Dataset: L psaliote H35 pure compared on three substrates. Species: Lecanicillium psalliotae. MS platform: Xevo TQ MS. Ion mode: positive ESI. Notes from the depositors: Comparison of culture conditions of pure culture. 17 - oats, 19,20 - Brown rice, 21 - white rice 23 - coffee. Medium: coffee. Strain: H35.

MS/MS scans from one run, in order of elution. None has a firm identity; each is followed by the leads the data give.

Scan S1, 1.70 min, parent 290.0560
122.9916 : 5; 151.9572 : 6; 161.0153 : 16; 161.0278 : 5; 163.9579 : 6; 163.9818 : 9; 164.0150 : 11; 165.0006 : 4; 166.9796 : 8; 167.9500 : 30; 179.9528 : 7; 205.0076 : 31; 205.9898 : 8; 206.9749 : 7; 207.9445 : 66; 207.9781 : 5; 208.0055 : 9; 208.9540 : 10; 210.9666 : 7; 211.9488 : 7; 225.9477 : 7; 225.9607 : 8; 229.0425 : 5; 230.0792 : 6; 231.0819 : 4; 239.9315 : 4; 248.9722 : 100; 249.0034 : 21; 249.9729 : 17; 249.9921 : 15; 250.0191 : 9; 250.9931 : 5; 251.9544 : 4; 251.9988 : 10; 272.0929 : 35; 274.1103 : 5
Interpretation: Likely inorganic or metal-containing ion. Estimated probability 0.80.

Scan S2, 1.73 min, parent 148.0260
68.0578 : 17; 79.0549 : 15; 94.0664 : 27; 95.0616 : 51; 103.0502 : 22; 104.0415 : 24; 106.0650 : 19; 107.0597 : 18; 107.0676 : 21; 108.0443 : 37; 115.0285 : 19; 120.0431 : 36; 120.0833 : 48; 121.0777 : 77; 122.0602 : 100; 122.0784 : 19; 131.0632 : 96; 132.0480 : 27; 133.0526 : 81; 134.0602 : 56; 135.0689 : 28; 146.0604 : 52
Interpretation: No confident match or formula.

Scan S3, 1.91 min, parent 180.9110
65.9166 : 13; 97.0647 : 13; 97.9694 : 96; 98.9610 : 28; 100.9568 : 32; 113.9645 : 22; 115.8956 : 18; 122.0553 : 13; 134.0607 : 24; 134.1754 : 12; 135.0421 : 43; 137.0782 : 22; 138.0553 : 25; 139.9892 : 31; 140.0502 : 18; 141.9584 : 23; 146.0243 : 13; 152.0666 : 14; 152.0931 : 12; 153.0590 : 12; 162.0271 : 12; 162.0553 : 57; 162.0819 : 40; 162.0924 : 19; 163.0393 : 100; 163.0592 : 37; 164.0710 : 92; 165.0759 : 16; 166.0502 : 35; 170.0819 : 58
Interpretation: Unknown.

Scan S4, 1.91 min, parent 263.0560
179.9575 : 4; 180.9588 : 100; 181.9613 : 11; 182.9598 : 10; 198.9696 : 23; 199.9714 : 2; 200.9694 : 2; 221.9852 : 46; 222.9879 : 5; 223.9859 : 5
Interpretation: Likely inorganic or metal-containing ion. Estimated probability 0.65.

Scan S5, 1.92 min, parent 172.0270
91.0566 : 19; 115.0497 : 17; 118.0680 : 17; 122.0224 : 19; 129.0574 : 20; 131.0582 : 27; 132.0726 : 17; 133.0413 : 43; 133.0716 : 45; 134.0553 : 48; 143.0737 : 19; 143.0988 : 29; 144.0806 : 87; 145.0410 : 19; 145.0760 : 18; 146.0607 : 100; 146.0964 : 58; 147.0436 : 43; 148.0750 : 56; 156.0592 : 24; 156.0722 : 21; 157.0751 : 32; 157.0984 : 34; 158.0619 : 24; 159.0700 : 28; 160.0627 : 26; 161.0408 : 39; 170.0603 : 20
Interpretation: Unassigned.

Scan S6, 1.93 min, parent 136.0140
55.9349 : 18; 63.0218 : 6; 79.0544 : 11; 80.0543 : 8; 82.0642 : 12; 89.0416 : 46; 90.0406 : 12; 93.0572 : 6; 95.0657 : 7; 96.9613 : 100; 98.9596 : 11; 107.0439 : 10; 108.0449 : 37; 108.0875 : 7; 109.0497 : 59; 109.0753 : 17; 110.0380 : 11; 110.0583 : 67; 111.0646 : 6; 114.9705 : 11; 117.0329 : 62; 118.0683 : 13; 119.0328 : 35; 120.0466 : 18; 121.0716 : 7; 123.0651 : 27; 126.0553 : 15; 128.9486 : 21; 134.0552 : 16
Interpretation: No annotation.

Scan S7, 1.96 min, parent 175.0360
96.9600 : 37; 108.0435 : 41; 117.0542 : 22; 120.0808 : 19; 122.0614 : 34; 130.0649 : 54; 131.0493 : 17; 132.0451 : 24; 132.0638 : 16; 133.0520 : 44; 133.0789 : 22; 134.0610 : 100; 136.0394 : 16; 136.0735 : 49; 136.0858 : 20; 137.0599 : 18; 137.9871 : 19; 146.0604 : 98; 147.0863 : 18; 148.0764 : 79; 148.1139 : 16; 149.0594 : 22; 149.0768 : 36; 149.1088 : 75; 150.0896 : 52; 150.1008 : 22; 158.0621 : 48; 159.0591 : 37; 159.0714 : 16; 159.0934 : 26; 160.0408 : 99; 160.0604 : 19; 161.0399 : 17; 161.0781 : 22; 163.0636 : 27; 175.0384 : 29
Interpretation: No confident match or formula.

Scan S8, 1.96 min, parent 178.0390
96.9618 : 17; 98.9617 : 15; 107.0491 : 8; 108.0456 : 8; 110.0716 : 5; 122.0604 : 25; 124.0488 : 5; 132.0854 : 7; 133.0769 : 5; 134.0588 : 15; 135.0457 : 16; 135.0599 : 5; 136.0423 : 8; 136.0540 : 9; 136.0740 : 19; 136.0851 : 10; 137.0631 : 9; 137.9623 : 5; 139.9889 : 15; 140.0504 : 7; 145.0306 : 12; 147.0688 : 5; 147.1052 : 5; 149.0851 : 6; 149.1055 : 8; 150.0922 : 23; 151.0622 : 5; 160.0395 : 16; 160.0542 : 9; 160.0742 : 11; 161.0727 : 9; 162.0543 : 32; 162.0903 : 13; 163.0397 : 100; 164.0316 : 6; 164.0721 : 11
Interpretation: Fragments with one fitting formula: 110.0716 C5H8N3+.

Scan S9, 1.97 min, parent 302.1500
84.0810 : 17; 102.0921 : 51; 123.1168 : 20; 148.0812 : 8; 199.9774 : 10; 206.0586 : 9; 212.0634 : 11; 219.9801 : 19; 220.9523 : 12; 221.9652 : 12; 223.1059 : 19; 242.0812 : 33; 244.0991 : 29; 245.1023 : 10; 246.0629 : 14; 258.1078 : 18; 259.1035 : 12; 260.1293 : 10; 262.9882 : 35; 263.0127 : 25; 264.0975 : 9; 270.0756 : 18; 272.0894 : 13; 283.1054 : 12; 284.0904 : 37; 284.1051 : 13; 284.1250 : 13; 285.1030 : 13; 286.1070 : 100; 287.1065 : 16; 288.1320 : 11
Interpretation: Fragments with one fitting formula: 123.1168 C9H15+, 102.0921 C5H12NO+, 84.0810 C5H10N+. Commonly read as 84.0810 (lysine or pipecolate immonium), though other structures fit.

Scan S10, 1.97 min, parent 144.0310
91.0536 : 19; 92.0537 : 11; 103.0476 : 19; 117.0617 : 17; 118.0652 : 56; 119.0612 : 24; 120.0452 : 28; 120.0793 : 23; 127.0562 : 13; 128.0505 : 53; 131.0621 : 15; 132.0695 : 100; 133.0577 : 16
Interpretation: Unassigned.

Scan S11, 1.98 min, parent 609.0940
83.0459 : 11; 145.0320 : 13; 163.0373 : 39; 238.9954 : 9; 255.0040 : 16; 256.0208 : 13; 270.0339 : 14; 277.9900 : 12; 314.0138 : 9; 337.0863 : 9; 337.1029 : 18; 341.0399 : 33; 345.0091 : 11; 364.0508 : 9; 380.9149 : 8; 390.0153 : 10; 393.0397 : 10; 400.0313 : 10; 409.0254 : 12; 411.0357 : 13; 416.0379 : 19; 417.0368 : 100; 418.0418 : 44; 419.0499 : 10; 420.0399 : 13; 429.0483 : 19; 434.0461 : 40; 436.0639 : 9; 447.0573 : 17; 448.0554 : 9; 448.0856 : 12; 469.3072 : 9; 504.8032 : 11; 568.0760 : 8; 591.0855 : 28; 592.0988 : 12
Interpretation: Unknown.

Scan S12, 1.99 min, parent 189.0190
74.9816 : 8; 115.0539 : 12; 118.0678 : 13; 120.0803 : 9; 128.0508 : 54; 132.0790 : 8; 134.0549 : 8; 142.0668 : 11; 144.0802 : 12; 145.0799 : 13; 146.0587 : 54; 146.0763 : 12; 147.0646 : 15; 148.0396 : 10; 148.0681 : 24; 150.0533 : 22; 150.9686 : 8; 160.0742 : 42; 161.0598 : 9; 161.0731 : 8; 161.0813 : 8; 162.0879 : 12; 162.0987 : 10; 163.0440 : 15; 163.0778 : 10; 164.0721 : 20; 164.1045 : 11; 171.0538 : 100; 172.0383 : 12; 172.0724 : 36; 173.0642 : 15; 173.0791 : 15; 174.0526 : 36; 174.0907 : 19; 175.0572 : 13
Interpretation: Unassigned.

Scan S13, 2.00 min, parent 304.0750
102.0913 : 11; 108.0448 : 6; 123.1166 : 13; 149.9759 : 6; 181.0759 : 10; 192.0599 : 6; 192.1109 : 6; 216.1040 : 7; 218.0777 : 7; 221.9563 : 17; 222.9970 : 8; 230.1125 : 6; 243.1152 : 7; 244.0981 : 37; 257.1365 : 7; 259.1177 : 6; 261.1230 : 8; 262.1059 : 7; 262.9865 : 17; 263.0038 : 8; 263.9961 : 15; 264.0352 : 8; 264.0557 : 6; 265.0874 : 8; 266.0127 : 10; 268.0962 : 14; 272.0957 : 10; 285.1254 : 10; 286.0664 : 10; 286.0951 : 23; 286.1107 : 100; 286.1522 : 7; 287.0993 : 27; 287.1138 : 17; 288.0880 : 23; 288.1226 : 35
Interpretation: Fragments with one fitting formula: 108.0448 C6H6NO+.

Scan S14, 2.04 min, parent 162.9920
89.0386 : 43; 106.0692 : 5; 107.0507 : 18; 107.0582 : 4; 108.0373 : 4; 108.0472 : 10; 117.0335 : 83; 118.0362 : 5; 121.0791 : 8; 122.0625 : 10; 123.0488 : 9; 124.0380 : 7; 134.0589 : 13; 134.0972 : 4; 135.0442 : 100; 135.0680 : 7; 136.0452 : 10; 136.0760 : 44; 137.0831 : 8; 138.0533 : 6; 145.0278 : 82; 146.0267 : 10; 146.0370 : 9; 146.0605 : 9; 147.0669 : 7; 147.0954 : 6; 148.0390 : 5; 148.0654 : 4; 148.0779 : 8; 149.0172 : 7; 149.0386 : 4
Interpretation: Not annotated.

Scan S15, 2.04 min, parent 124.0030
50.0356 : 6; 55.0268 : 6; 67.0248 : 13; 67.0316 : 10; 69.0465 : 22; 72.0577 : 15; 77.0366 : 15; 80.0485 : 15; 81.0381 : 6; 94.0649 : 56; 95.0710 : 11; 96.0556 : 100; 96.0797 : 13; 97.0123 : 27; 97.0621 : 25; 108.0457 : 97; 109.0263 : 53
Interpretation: Not annotated.
